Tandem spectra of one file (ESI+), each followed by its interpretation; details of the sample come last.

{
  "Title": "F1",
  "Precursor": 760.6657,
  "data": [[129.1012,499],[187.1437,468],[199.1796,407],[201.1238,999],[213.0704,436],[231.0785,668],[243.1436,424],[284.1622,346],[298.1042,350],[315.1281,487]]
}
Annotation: Not annotated. It comes off at 7.2 min.

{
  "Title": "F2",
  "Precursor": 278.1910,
  "data": [[105.0692,542,"C8H9+"],[117.0692,462,"C9H9+"],[155.0853,258,"C12H11+"],[178.0791,252],[179.0866,437],[191.0855,999,"C15H11+ loss of C5H13N"],[203.0855,357],[205.1007,475,"C16H13+ loss of C4H11N"],[218.1101,469],[233.1337,533]]
}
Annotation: Composition C20H24N+; not identified further. A better scan would help confirm this. Estimated probability 0.98. It comes off at 4.8 min.

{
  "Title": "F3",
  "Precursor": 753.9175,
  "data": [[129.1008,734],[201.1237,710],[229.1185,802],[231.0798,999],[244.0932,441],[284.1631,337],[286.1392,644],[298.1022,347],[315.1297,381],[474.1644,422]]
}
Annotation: No annotation. It comes off at 5.9 min.

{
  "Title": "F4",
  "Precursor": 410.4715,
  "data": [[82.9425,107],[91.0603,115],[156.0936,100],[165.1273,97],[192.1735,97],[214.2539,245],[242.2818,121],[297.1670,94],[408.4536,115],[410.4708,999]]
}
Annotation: Best ion formula, uncertain: C28H60N+. A better scan would help confirm this. It comes off at 8.7 min.

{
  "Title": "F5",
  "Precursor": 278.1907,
  "data": [[105.0683,496],[117.0684,708],[129.0691,390,"C10H9+"],[155.0851,407,"C12H11+"],[178.0775,420,"C14H10+•"],[179.0858,461,"C14H11+ loss of C6H13N"],[191.0864,999],[205.1018,488,"C16H13+ loss of C4H11N"],[218.1097,698],[233.1331,648,"C18H17+ loss of C2H7N"]]
}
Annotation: Composition C20H24N+; not identified further. Class: Dibenzocycloheptenes. Estimated probability 1.00. It comes off at 12.8 min.

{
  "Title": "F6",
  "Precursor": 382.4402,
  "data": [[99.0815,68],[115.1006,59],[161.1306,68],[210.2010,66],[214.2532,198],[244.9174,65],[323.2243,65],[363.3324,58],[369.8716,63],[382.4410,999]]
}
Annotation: Best ion formula, uncertain: C26H56N+. A better scan would help confirm this. It comes off at 8.2 min.

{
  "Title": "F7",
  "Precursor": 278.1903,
  "data": [[91.0545,554,"C7H7+"],[105.0693,673,"C8H9+"],[117.0699,518,"C9H9+"],[155.0860,659,"C12H11+"],[191.0865,999],[204.0940,447,"C16H12+•"],[205.1005,923,"C16H13+ loss of C4H11N"],[218.1079,696,"C17H14+•"],[233.1318,697,"C18H17+ loss of C2H7N"],[278.1917,490,"C20H24N+ (precursor)"]]
}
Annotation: Composition C20H24N+; not identified further. Estimated probability 1.00. It comes off at 11.8 min.

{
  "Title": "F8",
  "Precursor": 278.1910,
  "data": [[105.0684,363],[117.0686,505],[178.0778,350,"C14H10+•"],[179.0858,336,"C14H11+ loss of C6H13N"],[191.0863,999],[203.0858,378],[204.0932,527,"C16H12+•"],[205.1017,402,"C16H13+ loss of C4H11N"],[218.1095,848,"C17H14+•"],[233.1323,808,"C18H17+ loss of C2H7N"]]
}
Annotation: Composition C20H24N+; not identified further. A better scan would help confirm this. Estimated probability 0.92. It comes off at 13.9 min.

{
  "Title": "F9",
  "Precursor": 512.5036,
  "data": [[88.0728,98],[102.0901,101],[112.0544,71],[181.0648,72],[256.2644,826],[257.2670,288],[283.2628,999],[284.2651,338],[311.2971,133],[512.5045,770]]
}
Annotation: Composition C32H66NO3+; not identified further. A better scan would help confirm this. It comes off at 8.9 min.

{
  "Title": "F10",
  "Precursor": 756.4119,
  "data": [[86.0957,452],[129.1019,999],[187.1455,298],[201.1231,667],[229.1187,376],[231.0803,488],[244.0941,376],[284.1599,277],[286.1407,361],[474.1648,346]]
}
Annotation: Small ions: 129.1019 C6H13N2O+, 86.0957 C5H12N+. Commonly read as 86.0957 (leucine or isoleucine immonium), though other structures fit. It comes off at 6.0 min.

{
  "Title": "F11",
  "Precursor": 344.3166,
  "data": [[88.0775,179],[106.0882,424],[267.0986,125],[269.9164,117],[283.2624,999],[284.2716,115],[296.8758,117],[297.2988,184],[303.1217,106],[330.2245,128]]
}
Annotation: Best ion formula, uncertain: C20H42NO3+. Much of the strong signal is not assigned to this ion. It comes off at 6.6 min.

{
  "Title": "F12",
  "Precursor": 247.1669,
  "data": [[61.0344,77],[94.0726,79],[107.0583,87],[124.0865,999,"C6H10N3+"],[125.0905,143],[132.0795,82],[140.0535,81],[148.0850,281],[162.0429,81],[165.1149,103]]
}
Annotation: Best ion formula, uncertain: C12H19N6+. A better scan would help confirm this. Estimated probability 0.89. It comes off at 9.6 min.

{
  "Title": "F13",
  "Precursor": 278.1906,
  "data": [[91.0528,408],[105.0693,676,"C8H9+"],[117.0690,574,"C9H9+"],[149.0231,551],[155.0849,437,"C12H11+"],[191.0863,999],[204.0934,430,"C16H12+•"],[205.1001,658,"C16H13+ loss of C4H11N"],[218.1086,567,"C17H14+•"],[233.1327,676,"C18H17+ loss of C2H7N"]]
}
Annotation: Composition C20H24N+; not identified further. Estimated probability 1.00. It comes off at 9.6 min.

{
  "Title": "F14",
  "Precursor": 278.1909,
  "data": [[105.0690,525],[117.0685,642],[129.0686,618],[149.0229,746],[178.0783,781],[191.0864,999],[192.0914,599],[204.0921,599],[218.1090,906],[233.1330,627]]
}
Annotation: Composition C20H24N+; not identified further. A better scan would help confirm this. It comes off at 9.1 min.

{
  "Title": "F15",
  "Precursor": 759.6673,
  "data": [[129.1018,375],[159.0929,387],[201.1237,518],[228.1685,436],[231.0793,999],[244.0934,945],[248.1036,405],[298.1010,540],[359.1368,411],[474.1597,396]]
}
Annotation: Small ions: 129.1018 C6H13N2O+. It comes off at 7.5 min.

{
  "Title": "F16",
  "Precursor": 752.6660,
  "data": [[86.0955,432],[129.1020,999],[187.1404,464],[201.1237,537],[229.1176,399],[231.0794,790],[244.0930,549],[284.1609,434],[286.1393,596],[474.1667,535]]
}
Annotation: Small ions: 129.1020 C6H13N2O+. It comes off at 5.7 min.

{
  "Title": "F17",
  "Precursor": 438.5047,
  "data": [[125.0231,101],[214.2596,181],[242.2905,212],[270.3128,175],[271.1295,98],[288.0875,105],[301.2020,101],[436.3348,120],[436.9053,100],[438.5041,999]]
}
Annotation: Best ion formula, uncertain: C30H64N+. A better scan would help confirm this. It comes off at 9.2 min.

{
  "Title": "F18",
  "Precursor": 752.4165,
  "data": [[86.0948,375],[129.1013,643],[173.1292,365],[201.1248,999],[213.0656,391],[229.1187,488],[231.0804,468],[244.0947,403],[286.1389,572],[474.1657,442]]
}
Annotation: No annotation. It comes off at 5.4 min.

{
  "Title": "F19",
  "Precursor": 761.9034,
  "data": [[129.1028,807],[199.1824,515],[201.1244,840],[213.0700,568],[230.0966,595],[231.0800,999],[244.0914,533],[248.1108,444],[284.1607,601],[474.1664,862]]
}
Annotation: Unknown. It comes off at 6.5 min.

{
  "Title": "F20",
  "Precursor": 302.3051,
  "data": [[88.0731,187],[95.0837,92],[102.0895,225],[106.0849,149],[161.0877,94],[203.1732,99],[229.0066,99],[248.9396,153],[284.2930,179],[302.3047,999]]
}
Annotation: Best ion formula, uncertain: C18H40NO2+. It comes off at 5.9 min.

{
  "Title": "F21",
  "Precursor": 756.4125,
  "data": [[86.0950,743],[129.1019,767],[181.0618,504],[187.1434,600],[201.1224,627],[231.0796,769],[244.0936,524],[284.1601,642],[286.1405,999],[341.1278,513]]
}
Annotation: Small ions: 129.1019 C6H13N2O+. It comes off at 5.8 min.

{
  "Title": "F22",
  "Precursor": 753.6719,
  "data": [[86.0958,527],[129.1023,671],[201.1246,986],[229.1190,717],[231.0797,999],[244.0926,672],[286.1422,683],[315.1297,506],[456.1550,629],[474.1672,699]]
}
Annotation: Small ions: 129.1023 C6H13N2O+, 86.0958 C5H12N+. Commonly read as 86.0958 (leucine or isoleucine immonium), though other structures fit. It comes off at 7.7 min.

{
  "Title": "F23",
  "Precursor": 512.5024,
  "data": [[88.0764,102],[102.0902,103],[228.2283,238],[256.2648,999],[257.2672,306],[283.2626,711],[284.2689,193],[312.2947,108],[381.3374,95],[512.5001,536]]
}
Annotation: Best ion formula, uncertain: C32H66NO3+. A better scan would help confirm this. It comes off at 9.0 min.

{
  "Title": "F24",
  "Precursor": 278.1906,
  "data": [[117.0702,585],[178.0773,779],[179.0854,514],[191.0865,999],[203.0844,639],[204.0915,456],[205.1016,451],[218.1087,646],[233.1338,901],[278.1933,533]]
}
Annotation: Small ions: 117.0702 C9H9+. It comes off at 5.9 min.

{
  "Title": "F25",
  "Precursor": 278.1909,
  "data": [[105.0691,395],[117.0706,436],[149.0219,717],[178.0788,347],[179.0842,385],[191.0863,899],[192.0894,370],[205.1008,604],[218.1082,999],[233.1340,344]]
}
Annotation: Composition C20H24N+; not identified further. A better scan would help confirm this. It comes off at 8.0 min.

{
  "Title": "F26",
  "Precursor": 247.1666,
  "data": [[80.9537,80],[107.0602,172,"C6H7N2+"],[124.0873,999,"C6H10N3+"],[125.0900,219],[128.0641,87],[148.0863,370,"C8H10N3+ loss of C4H9N3"],[166.1145,137],[189.1180,153],[201.0141,87],[233.0889,81]]
}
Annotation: Composition C12H19N6+; not identified further. A better scan would help confirm this. Estimated probability 0.95. It comes off at 10.1 min.

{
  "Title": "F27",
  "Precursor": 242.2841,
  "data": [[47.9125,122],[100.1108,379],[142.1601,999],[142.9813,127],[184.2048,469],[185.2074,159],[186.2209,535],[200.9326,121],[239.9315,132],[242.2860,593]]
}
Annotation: Neutral losses: C4H8 to 186.2209. It comes off at 4.8 min.

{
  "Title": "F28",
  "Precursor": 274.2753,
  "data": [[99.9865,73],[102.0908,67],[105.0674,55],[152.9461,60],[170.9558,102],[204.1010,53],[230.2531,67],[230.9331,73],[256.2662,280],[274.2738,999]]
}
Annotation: Best ion formula, uncertain: C16H36NO2+. A better scan would help confirm this. It comes off at 5.2 min.

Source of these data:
Mass spectrometer: maXis
Sample metadata: run type: blank; method: C18 reverse phase, positive ESI LC-MS/MS
Accession: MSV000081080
